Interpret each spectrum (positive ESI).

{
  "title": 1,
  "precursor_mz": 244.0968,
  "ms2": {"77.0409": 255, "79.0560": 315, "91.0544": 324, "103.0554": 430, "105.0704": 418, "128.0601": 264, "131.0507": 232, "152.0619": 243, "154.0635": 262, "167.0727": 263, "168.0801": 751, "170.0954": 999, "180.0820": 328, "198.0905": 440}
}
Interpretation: Likely formula C14H13NO3 ([M+H]+, ion C14H14NO3+). Retention 19.2 min.
Assigned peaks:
  91.0544: C7H7+
  103.0554: C8H7+
  105.0704: C8H9+
  152.0619: C12H8+•
  154.0635: C8H10O3+•
  167.0727: C12H9N+•
  168.0801: C12H10N+
  180.0820: C13H10N+
  198.0905: C13H12NO+
Ranked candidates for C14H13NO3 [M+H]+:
  2-(2-formylpyrrol-1-yl)-3-phenylpropanoic acid, O=Cc1cccn1C(Cc1ccccc1)C(=O)O 0.49
  something else 0.51

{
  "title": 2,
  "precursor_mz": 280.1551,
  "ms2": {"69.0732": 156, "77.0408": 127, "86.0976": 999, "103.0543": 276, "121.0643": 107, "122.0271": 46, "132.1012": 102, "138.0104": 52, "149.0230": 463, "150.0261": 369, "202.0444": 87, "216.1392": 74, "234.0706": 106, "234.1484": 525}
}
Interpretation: Best ion formula, uncertain: C15H22NO4+. Retention 19.2 min.
Assigned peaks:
  86.0976: C5H12N+
  103.0543: C8H7+
  121.0643: C8H9O+
  132.1012: C6H14NO2+
  149.0230: C8H5O3+
  216.1392: C14H18NO+
  234.1484: C14H20NO2+

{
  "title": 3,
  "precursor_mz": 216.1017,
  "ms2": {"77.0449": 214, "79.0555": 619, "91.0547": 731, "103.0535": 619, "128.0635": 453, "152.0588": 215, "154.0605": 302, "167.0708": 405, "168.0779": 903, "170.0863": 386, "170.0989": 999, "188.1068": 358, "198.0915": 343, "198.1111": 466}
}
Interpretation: Likely formula C13H13NO2 ([M+H]+, ion C13H14NO2+). Retention 19.2 min.

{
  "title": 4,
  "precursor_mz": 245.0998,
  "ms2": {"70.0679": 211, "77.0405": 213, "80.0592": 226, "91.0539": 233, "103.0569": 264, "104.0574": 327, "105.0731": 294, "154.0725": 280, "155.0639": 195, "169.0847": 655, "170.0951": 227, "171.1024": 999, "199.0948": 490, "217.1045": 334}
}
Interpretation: Precursor loses CH2O2 to 199.0948. Small ions: 91.0539 C7H7+. Retention 19.2 min.

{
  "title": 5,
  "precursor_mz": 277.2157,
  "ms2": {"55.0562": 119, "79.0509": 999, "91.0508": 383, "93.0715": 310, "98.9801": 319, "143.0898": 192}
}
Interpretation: Likely formula C18H28O2 ([M+H]+, ion C18H29O2+). Retention 19.2 min.

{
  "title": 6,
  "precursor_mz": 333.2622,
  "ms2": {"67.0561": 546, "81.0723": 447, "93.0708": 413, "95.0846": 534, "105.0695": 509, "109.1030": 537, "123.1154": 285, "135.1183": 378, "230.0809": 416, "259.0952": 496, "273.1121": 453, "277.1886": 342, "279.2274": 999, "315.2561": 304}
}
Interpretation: Best ion formula, uncertain: C18H37O5+. Retention 19.3 min.

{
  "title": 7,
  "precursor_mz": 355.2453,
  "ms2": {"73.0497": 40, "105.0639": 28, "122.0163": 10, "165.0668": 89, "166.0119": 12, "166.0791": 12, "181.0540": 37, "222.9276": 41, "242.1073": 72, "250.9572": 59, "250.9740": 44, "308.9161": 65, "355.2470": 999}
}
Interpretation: Best ion formula, uncertain: C18H36NaO5+. Another ion of the same compound would help confirm this. Retention 19.3 min.

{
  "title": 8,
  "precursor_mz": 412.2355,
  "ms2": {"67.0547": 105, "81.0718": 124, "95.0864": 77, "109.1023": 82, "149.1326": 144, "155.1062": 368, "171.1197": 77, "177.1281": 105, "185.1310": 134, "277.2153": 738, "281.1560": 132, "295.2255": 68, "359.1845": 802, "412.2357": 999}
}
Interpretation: Small ions: 149.1326 C11H17+, 109.1023 C8H13+, 95.0864 C7H11+, 67.0547 C5H7+. Retention 19.3 min.

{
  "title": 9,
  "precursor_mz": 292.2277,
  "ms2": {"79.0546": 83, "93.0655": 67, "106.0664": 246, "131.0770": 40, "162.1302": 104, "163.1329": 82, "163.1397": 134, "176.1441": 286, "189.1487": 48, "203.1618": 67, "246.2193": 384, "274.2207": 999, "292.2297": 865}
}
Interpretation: Best ion formula, uncertain: C18H30NO2+. This scan alone may not settle the call. Retention 19.3 min.

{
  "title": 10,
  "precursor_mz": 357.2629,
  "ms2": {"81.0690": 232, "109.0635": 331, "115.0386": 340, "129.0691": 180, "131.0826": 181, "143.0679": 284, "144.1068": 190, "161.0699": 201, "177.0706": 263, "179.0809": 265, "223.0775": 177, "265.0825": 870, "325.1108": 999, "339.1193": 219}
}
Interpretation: Small ions: 115.0386 C5H7O3+. Retention 19.3 min.

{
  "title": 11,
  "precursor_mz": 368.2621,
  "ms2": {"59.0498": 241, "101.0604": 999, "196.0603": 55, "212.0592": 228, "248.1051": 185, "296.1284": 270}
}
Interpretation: Small ions: 101.0604 C5H9O2+, 59.0498 C3H7O+. Candidate ion formulas, none certain: C21H38NO2S+ (47% of fragment height). Retention 19.3 min.

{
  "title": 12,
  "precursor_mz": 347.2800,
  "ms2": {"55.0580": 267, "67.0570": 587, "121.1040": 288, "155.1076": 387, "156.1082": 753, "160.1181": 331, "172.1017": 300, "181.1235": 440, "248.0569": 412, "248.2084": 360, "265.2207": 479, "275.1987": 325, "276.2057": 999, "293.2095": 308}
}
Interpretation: Unassigned. Retention 19.4 min.

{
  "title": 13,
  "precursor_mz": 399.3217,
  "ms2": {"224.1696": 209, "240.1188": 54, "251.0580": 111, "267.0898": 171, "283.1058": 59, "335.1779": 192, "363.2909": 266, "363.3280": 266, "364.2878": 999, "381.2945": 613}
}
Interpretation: Ion formula C22H43N2O4+; adduct and structure open. This scan alone may not settle the call. Retention 19.4 min.

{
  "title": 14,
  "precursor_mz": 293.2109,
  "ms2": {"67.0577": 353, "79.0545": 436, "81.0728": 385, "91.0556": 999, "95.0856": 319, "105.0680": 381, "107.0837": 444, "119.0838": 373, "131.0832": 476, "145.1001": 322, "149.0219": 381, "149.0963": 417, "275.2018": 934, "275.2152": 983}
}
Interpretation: Ion formula C18H29O3+; adduct and structure open. Retention 19.4 min.

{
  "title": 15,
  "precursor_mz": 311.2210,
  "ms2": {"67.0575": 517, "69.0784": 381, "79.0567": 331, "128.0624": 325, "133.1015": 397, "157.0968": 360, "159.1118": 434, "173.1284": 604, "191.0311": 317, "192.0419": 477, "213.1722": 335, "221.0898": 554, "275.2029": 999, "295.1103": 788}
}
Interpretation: Ion formula C18H31O4+; adduct and structure open. Some main peaks are unassigned, so the spectrum may be mixed. Retention 19.4 min.

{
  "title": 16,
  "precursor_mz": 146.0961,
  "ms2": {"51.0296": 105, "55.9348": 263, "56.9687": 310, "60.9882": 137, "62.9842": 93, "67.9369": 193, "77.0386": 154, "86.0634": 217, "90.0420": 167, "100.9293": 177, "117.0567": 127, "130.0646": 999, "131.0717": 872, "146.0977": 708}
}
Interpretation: Best ion formula, uncertain: C10H12N+. May be an in-source fragment. Retention 19.4 min.

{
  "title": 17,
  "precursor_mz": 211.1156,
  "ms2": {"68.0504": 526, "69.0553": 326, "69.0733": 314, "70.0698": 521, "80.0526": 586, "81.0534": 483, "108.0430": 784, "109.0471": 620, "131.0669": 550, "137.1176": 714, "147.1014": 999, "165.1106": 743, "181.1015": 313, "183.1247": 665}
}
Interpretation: Ion formula C11H16NO3+; adduct and structure open. What was isolated is the M+1 isotope of that ion. Retention 19.4 min.

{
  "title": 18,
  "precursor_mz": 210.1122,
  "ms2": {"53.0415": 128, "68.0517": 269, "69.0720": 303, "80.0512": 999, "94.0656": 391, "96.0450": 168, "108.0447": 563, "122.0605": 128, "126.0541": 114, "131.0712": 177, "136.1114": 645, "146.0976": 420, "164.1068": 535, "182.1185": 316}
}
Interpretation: Likely formula C11H15NO3 ([M+H]+, ion C11H16NO3+). Retention 19.4 min.
Assigned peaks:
  94.0656: C6H8N+
  96.0450: C5H6NO+
  108.0447: C6H6NO+
  122.0605: C7H8NO+
  126.0541: C6H8NO2+
  131.0712: C6H11O3+
  136.1114: C9H14N+
  146.0976: C10H12N+
  164.1068: C10H14NO+
  182.1185: C10H16NO2+
Ranked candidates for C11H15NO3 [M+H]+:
  2-(2-formylpyrrol-1-yl)-4-methylpentanoic acid, CC(C)CC(C(=O)O)n1cccc1C=O 0.24
  2-(2-formylpyrrol-1-yl)-3-methylpentanoic acid, CCC(C)C(C(=O)O)n1cccc1C=O 0.15
  6-(5-formyl-1H-pyrrol-2-yl)hexanoic acid, O=Cc1ccc(CCCCCC(=O)O)[nH]1 0.05
  something else 0.56

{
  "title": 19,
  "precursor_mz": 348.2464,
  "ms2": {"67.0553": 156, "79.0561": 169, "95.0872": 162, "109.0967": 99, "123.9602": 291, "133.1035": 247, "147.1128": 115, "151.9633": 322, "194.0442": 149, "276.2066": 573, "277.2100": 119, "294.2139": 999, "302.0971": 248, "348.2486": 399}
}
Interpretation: Small ions: 147.1128 C6H15N2O2+, 67.0553 C5H7+. Retention 19.4 min.

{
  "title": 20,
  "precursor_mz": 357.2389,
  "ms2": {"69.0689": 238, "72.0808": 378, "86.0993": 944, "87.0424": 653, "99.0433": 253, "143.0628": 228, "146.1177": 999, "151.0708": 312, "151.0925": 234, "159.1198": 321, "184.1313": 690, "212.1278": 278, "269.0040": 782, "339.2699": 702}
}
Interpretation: Small ions: 72.0808 C4H10N+. Retention 19.4 min.

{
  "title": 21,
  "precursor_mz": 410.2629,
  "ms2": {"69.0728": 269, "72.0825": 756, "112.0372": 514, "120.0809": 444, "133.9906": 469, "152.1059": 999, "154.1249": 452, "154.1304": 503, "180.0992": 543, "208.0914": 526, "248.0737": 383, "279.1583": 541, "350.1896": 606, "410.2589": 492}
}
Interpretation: Small ions: 120.0809 C8H10N+. Retention 19.4 min.

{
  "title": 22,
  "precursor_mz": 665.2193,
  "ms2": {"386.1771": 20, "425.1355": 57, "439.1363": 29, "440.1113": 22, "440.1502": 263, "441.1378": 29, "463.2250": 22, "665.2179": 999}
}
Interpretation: Likely formula C33H38O13 ([M+Na]+, ion C33H38NaO13+). Another ion of the same compound would help confirm this. Retention 19.4 min.
Assigned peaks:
  425.1355: C25H22NaO5+
  439.1363: C22H24NaO8+
  665.2179: C33H38NaO13+ (precursor)

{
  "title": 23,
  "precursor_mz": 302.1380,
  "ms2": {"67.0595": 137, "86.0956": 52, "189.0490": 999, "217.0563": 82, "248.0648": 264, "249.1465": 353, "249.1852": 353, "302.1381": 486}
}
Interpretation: Best ion formula, uncertain: C15H21NNaO4+. Another ion of the same compound would help confirm this. Some main peaks are unassigned, so the spectrum may be mixed. Retention 19.4 min.

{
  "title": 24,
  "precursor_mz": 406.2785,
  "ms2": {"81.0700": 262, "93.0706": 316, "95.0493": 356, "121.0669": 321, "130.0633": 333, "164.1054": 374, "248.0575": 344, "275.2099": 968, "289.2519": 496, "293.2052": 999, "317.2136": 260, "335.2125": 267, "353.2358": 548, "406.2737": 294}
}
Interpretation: Small ions: 93.0706 C7H9+, 81.0700 C6H9+. Retention 19.4 min.

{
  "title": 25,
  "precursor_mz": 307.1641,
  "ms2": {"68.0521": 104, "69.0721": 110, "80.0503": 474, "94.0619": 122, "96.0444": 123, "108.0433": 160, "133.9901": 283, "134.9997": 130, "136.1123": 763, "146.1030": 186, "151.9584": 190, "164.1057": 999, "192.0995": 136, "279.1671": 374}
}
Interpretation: Small ions: 136.1123 C9H14N+, 80.0503 C5H6N+. Retention 19.5 min.

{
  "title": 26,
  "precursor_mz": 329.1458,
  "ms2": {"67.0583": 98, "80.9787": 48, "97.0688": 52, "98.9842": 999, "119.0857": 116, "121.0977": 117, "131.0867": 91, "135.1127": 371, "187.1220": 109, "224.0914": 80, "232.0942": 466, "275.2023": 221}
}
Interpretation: Small ions: 135.1127 C5H15N2O2+, 119.0857 C9H11+. Retention 19.5 min.

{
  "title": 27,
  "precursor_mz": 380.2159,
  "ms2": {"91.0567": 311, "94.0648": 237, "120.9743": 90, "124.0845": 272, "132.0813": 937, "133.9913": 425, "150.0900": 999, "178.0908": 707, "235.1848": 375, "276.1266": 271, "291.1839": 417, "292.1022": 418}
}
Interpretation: Small ions: 132.0813 C9H10N+, 94.0648 C6H8N+. Retention 19.5 min.

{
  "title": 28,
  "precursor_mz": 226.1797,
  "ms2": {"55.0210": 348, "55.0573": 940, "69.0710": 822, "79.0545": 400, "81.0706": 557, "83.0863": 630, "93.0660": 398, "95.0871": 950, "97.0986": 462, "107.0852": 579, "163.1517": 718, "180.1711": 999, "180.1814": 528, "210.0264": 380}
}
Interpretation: Ion formula C13H24NO2+; adduct and structure open. This scan alone may not settle the call. Some main peaks are unassigned, so the spectrum may be mixed. Retention 19.5 min.

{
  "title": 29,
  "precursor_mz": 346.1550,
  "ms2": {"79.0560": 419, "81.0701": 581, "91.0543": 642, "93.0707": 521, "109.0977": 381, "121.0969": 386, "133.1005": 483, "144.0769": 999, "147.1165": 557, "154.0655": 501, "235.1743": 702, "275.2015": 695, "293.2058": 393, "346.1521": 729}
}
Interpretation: Small ions: 121.0969 C4H13N2O2+, 93.0707 C7H9+, 91.0543 C7H7+, 81.0701 C6H9+. Retention 19.5 min.

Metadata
Source given for the study: vinegar
Mass spectrometer: Agilent 5977B,  TripleTOF5600
Sample: material: commercial vinegar
Title: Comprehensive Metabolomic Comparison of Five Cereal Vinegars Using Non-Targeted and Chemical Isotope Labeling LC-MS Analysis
